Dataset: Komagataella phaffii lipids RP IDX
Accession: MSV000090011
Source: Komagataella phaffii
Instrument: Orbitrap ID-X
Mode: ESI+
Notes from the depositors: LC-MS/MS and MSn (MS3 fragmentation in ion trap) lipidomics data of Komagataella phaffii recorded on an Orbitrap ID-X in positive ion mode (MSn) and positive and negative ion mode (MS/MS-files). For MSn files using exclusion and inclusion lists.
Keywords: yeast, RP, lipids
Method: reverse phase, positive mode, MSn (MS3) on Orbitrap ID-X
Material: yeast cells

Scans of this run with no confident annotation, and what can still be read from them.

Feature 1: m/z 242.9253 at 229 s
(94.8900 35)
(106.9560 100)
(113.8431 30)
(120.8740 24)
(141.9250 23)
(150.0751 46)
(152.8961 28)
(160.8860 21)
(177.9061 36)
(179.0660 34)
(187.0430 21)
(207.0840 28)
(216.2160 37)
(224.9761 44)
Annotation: Reads as inorganic or metal-containing ion. Estimated probability 0.65.

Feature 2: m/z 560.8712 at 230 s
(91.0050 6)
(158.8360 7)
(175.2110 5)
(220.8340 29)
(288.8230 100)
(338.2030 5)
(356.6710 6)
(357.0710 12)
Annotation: Reads as inorganic or metal-containing ion. Estimated probability 0.65.

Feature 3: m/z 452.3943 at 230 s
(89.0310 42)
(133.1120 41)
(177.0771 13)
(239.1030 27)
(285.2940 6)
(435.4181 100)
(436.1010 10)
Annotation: The ion is C24H54NO6+. A better scan would help confirm this. Some main peaks are unassigned, so the spectrum may be mixed.

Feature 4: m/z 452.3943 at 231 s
(89.0595 7)
(133.0856 12)
(147.1026 4)
(147.1093 7)
(147.1157 4) (C11H15+)
(177.1121 5)
(239.1486 25) (C10H23O6+)
(285.2781 7)
(435.3680 100) (C24H51O6+)
Annotation: Tentatively CCCCCCCCCCCCCCOCCOCCOCCOCCOCCO or a related isomer (C24H50O6, [M+NH4]+). Likely class: Organooxygen compounds. Estimated probability 0.62.
Chance of each structure for C24H50O6 [M+NH4]+: CCCCCCCCCCCCCCOCCOCCOCCOCCOCCO (62%); something else (38%)

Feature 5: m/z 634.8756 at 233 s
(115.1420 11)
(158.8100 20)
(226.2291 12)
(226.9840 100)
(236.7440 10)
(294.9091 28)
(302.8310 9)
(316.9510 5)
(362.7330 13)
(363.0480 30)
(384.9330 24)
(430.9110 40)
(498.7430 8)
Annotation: Reads as inorganic or metal-containing ion. Estimated probability 0.65.

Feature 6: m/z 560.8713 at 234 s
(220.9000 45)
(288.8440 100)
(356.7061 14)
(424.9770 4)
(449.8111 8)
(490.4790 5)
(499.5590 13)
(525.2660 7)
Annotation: Reads as inorganic or metal-containing ion. Estimated probability 0.65.

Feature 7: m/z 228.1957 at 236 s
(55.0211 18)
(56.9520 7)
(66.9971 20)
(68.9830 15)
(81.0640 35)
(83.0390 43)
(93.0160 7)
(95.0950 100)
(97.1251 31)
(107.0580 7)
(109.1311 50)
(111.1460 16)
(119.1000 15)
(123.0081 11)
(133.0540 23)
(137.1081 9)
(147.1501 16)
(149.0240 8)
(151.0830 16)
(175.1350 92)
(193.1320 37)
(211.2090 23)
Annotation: Ion formula probably C13H26NO2+. Some main peaks are unassigned, so the spectrum may be mixed.

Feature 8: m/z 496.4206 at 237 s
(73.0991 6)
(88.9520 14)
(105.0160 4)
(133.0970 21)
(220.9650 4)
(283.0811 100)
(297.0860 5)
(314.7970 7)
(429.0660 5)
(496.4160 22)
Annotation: The ion is C26H58NO7+. A better scan would help confirm this. Some main peaks are unassigned, so the spectrum may be mixed.

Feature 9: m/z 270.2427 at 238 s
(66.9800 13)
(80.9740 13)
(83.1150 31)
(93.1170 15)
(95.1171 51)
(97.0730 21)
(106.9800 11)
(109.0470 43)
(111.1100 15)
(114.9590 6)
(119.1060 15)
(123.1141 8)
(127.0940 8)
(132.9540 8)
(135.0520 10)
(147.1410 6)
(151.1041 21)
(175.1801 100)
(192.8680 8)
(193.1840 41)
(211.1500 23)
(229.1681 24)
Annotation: Ion formula probably C16H32NO2+. Some main peaks are unassigned, so the spectrum may be mixed.

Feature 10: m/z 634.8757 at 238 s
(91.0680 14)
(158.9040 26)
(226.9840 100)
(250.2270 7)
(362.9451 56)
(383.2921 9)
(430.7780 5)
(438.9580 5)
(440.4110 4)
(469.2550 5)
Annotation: Reads as inorganic or metal-containing ion. Estimated probability 0.65.

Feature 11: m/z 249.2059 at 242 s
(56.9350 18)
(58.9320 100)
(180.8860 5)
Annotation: The ion is C13H29O4+. A better scan would help confirm this. Some main peaks are unassigned, so the spectrum may be mixed.

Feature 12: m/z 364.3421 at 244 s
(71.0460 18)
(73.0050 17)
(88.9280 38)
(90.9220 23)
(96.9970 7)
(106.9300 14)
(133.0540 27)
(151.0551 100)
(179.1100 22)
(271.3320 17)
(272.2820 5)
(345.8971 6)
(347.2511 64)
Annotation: The ion is C20H46NO4+. A better scan would help confirm this. Some main peaks are unassigned, so the spectrum may be mixed.

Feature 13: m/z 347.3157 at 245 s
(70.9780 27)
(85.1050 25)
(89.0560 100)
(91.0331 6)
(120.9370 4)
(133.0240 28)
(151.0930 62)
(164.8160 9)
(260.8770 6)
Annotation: The ion is C20H43O4+. A better scan would help confirm this. Some main peaks are unassigned, so the spectrum may be mixed.

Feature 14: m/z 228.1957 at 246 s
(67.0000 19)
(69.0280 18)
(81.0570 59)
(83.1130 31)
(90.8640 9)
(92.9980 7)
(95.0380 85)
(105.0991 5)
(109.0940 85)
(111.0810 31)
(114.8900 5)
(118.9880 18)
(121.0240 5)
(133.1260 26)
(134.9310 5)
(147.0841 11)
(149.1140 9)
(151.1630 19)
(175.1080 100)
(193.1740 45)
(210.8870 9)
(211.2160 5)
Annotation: Ion formula probably C13H26NO2+. Some main peaks are unassigned, so the spectrum may be mixed.

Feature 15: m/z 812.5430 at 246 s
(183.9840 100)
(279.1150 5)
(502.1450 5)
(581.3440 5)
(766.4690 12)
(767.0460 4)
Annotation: Ion formula probably C44H79NO10P+.

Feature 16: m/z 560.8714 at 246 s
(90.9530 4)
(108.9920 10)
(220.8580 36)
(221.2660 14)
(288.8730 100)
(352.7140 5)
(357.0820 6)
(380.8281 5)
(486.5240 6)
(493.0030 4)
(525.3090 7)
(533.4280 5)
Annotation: Reads as inorganic or metal-containing ion. Estimated probability 0.65.

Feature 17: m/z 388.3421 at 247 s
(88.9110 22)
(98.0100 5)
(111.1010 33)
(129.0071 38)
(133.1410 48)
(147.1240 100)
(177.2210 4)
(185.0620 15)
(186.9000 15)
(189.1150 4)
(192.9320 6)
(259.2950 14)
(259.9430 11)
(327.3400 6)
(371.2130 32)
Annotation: The ion is C22H46NO4+. Another ion of the same compound would help confirm this. Some main peaks are unassigned, so the spectrum may be mixed.

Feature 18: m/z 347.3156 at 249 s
(71.0854 9) (C5H11+)
(85.1009 8) (C6H13+)
(89.0594 75)
(108.8833 5)
(116.0687 6)
(133.0855 39)
(147.1064 17)
(147.1198 7)
(149.8459 6)
(151.0962 100) (C6H15O4+)
(347.3175 9) (C20H43O4+ precursor)
Annotation: Likely 2-[2-(2-tetradecoxyethoxy)ethoxy]ethanol, CCCCCCCCCCCCCCOCCOCCOCCO or a close isomer (C20H42O4, [M+H]+). Likely class: Organooxygen compounds. Estimated probability 0.72.
Chance of each structure for C20H42O4 [M+H]+: 2-[2-(2-tetradecoxyethoxy)ethoxy]ethanol, CCCCCCCCCCCCCCOCCOCCOCCO (72%); something else (28%)

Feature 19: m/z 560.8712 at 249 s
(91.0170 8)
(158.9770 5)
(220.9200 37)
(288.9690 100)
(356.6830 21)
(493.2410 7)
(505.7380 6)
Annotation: Reads as inorganic or metal-containing ion. Estimated probability 0.65.

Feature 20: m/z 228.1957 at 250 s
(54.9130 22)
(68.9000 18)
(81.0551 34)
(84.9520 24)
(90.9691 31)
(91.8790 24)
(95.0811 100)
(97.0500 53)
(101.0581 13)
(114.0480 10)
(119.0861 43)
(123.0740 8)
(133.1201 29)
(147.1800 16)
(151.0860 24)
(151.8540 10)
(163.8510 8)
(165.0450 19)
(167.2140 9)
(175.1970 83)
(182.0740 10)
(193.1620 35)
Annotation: Ion formula probably C13H26NO2+. Some main peaks are unassigned, so the spectrum may be mixed.

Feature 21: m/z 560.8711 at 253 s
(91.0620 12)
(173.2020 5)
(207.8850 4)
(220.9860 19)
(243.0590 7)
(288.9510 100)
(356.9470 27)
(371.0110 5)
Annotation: Reads as inorganic or metal-containing ion. Estimated probability 0.65.

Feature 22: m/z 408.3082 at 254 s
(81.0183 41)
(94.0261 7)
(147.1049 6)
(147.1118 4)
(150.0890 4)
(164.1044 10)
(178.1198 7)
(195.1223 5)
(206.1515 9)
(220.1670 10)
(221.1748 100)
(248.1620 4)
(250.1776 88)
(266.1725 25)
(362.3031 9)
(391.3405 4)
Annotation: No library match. Candidate ion formulas, none certain: C22H43NNaO4+ (85% of fragment height).
